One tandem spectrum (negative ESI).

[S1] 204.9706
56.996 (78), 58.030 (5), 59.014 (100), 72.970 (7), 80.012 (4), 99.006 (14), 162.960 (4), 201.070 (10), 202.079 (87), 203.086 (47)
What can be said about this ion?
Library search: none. No formula scored well. The spectrum may be mixed. Observed at 7.9 min. CE 30.

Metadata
Mass spectrometer: Thermo Orbitrap Exploris 120
Study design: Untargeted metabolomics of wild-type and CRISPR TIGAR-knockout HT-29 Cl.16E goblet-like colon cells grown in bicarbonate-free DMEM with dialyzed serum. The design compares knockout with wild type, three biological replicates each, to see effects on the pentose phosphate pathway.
Preparation in this study: Cells scraped in cold 80% methanol, sonicated, dried under nitrogen, reconstituted; HILIC (BEH Amide) negative-mode Orbitrap Exploris 120, m/z 70-1050, MS2 HCD; pooled QC injected every 10 runs.
Run type: pooled QC
Sample metadata: chromatography: HILIC; ACQUITY UPLC BEH Amide (150 x 2.1 mm, 1.7 μm); material: Tumor cells
Study: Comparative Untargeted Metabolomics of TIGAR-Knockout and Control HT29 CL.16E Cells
